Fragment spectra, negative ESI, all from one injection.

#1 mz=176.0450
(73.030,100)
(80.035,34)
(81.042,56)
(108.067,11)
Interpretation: [M+Na-2H]- of C6H9N3O2, probably histidine, NC(Cc1c[nH]cn1)C(=O)O. Class: Carboxylic acids and derivatives. This ion alone may not settle the call. Confidence 0.73. RT = 6.5 min.
Assigned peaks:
  73.030 C3H5O2-

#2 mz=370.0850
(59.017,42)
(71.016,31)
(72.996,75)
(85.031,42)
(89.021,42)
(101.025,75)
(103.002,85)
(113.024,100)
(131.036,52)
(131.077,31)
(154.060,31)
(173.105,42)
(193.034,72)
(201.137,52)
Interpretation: Fragments with one fitting formula: 113.024 C5H5O3-, 101.025 C4H5O3-. Formula: undetermined. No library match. RT = 6.5 min

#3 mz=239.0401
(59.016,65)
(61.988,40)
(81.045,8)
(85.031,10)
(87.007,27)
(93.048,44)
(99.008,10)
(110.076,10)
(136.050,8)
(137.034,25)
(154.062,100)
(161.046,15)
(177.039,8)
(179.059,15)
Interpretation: Composition C7H11O9-; not identified further. This ion alone may not settle the call. Some main peaks are unassigned, so the spectrum may be mixed. RT = 6.5 min

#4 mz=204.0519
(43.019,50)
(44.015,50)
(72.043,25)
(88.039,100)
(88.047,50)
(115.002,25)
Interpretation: Tentative composition C7H10NO6-. A better scan would help confirm this. RT = 6.5 min

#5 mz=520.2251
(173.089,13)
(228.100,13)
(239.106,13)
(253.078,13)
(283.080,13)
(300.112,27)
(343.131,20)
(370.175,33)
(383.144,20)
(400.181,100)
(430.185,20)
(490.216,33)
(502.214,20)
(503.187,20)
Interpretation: Mass differences fit H2O to 502.214, CH2O to 490.216. Tentative formulas, best first: C26H32F2N3O6- (86% of fragment height). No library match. RT = 6.5 min

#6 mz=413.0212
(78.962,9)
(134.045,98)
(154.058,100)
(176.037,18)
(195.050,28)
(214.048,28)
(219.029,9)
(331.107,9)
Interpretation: Tentative formulas, best first: C16H14ClN2O7S- (86% of fragment height); C11H14N2O13P- (86% of fragment height). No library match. RT = 6.5 min

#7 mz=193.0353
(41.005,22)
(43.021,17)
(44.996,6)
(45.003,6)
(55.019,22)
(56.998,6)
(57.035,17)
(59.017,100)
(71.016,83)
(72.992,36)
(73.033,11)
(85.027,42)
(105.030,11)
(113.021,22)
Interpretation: Tentative composition C6H9O7-. This ion alone may not settle the call. Some main peaks are unassigned, so the spectrum may be mixed. RT = 6.5 min

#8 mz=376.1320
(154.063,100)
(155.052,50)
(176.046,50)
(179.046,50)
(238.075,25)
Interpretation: Tentative formulas, best first: C18H22N3O4S- (100% of fragment height). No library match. RT = 6.5 min

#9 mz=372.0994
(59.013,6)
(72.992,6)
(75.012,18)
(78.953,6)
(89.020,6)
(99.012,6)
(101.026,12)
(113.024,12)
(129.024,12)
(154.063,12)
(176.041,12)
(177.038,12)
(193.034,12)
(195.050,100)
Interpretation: Fragments with one fitting formula: 113.024 C5H5O3-, 72.992 C2HO3-, 59.013 C2H3O2-. Formula: undetermined. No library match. RT = 6.5 min

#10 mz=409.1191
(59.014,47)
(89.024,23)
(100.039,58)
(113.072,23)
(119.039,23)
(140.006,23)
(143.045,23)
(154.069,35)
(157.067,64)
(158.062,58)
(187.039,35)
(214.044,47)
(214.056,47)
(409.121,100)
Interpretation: Fragments with one fitting formula: 113.072 C5H9N2O-, 89.024 C3H5O3-, 59.014 C2H3O2-. Formula: undetermined. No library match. RT = 6.5 min

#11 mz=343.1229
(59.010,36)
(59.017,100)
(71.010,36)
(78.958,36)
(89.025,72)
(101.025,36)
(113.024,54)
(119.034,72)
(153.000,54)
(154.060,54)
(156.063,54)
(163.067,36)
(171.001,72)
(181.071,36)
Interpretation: Likely formula C12H24O11 ([M-H]-, ion C12H23O11-). Some main peaks are unassigned, so the spectrum may be mixed. RT = 6.5 min

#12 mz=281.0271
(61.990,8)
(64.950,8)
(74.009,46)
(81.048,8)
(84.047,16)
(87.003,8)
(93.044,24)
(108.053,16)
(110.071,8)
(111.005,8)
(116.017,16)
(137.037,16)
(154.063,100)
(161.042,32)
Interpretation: [M-H]- of C8H14N2O5S2; best candidate, uncertain: n-monoacetylcystine, CC(=O)NC(CSSCC(N)C(=O)O)C(=O)O. Confidence 0.66. RT = 6.5 min.
Assigned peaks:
  84.047 C4H6NO-
  87.003 C2H3N2S-
  116.017 C4H6NOS-
Structure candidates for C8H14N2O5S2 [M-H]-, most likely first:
  n-monoacetylcystine, CC(=O)NC(CSSCC(N)C(=O)O)C(=O)O, p=0.66
  other, p=0.34

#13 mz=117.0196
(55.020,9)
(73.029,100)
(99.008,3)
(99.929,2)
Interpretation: [M-H]- of C4H6O4, probably Succinic acid, O=C(O)CCC(=O)O. Confidence 0.72. RT = 6.5 min.
Assigned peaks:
  55.020 C3H3O- loss of CH2O3
  73.029 C3H5O2- loss of CO2
Structure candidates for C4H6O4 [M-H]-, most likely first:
  Succinic acid, O=C(O)CCC(=O)O, p=0.72
  other, p=0.28

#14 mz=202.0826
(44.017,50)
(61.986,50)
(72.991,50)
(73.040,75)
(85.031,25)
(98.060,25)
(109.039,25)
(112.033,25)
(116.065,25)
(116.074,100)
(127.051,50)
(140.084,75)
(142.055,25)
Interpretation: Tentative composition C7H12N3O4-. Some main peaks are unassigned, so the spectrum may be mixed. RT = 6.5 min

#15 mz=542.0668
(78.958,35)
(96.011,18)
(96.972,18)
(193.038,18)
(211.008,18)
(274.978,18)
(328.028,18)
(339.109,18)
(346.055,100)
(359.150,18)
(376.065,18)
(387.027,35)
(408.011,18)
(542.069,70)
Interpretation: Tentatively CC(=O)C(O)C(O)COP(=O)(O)OP(=O)(O)OCC1OC(n2cnc3c(N)ncnc32)C(O)C1O or a related isomer (C15H23N5O13P2, [M-H]-). Class: Purine nucleotides. Confidence 0.50. RT = 6.5 min.
Assigned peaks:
  78.958 O3P-
  542.069 C15H22N5O13P2- (precursor)
Structure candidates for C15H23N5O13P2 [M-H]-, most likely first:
  Nc1ncnc2c1ncn2C1OC(COP(=O)(O)OP(=O)(O)OCC2OCC(O)C2O)C(O)C1O, p=0.30
  CC(=O)C(O)C(O)COP(=O)(O)OP(=O)(O)OCC1OC(n2cnc3c(N)ncnc32)C(O)C1O, p=0.20
  other, p=0.50

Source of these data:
Organism or sample type: Homo sapiens
Mass spectrometer: ABI Sciex 6600 TripleTOF
Study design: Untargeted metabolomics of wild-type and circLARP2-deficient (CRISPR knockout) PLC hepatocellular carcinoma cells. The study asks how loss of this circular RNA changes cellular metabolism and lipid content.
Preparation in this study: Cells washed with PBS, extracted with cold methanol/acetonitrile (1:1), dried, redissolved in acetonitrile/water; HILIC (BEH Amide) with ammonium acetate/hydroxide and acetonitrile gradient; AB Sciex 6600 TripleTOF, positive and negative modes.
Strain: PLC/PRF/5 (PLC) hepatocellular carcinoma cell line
Material: Cultured cells
Genotype: wild type
Sample: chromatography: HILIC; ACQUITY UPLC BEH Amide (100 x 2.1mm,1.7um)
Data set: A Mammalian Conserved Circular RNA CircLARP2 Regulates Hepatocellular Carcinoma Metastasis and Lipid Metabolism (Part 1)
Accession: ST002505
